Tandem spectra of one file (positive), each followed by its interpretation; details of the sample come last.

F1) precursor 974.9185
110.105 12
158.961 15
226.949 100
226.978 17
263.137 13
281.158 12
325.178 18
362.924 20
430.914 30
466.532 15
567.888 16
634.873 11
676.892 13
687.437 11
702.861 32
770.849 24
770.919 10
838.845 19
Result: Ion formula probably C62H120NO6+. This scan alone may not settle the call. Much of the strong signal is not assigned to this ion. Eluted at 734 s.

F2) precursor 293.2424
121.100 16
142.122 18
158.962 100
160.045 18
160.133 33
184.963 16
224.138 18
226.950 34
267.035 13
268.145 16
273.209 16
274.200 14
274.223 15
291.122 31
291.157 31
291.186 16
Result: Ion formula probably C14H33N2O4+. Eluted at 684 s.

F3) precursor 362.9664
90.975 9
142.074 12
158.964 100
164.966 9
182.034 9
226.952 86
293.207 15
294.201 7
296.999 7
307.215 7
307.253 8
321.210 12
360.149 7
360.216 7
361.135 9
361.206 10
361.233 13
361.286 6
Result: Reads as inorganic or metal-containing ion. Estimated probability 0.80. Eluted at 741 s.

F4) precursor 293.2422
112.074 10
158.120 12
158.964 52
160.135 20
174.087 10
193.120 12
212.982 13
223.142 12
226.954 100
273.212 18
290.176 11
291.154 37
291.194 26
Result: Ion formula probably C14H33N2O4+. This scan alone may not settle the call. Eluted at 683 s.

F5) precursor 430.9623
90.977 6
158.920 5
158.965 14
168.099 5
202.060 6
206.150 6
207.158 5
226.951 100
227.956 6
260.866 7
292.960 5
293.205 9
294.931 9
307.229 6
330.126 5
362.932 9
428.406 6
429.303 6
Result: Reads as inorganic or metal-containing ion. This scan alone may not settle the call. Estimated probability 0.78. Eluted at 707 s.

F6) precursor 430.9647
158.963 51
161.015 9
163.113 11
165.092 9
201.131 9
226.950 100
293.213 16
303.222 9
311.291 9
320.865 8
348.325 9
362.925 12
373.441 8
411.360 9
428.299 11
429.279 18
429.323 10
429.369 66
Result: Reads as inorganic or metal-containing ion. This scan alone may not settle the call. Estimated probability 0.72. Eluted at 677 s.

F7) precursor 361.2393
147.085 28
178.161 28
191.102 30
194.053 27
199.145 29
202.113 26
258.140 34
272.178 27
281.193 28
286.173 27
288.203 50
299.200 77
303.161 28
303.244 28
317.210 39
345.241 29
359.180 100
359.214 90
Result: Ion formula probably C22H33O4+. This scan alone may not settle the call. Eluted at 251 s.

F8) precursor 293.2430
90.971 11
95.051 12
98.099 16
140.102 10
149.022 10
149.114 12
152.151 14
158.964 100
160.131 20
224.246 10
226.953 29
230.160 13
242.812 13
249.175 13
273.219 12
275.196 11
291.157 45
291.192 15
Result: Composition C14H33N2O4+; not identified further. This scan alone may not settle the call. Eluted at 653 s.

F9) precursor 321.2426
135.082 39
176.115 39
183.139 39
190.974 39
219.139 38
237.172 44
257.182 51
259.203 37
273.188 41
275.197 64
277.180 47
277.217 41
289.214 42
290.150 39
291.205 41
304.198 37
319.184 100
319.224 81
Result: Ion formula probably C20H33O3+. This scan alone may not settle the call. Eluted at 382 s.

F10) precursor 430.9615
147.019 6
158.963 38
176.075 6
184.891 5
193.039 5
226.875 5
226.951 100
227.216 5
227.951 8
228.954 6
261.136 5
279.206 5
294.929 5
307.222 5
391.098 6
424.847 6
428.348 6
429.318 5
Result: Reads as inorganic or metal-containing ion. Estimated probability 0.80. Eluted at 710 s.

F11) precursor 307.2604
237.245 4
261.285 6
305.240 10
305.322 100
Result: Ion formula probably C18H36NaO2+. This ion alone may not settle the call. Eluted at 595 s.

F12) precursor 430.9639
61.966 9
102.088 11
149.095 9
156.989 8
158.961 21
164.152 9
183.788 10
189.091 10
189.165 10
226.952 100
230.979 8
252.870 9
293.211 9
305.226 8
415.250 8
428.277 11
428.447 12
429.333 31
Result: Reads as inorganic or metal-containing ion. This scan alone may not settle the call. Estimated probability 0.71. Eluted at 630 s.

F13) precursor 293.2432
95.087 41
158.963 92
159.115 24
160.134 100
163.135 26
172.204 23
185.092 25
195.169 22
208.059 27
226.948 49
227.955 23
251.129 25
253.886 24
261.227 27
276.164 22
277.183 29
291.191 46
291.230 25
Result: [M+H]+ of C14H32N2O4; a weak lead is Edetol, CC(O)CN(CCN(CC(C)O)CC(C)O)CC(C)O or something close to it. Eluted at 622 s.

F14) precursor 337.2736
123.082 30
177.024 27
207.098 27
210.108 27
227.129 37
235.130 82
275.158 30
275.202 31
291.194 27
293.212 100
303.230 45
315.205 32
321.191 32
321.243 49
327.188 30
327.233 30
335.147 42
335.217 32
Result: Ion formula probably C21H37O3+. Much of the strong signal is not assigned to this ion. Eluted at 448 s.

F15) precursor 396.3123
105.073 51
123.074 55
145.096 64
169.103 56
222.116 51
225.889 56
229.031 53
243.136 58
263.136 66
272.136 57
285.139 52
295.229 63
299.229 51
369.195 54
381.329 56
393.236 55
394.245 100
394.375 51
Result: Ion formula probably C23H42NO4+. Eluted at 500 s.

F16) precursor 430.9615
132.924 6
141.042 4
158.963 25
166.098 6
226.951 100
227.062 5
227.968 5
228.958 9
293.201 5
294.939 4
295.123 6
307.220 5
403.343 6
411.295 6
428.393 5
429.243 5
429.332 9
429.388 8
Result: Reads as inorganic or metal-containing ion. This scan alone may not settle the call. Estimated probability 0.59. Eluted at 741 s.

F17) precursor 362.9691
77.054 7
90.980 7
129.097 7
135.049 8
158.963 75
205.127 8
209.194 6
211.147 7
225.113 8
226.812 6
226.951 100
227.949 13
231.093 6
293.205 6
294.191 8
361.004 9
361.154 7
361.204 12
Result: Reads as inorganic or metal-containing ion. Estimated probability 0.80. Eluted at 677 s.

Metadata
Sample origin: Cyanobacteria
Instrument: maXis
Preparation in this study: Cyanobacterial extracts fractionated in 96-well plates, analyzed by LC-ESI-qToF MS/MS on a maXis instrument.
This injection: method: LC-ESI-qToF MS/MS, maXis
Dataset: Cyanobacteria
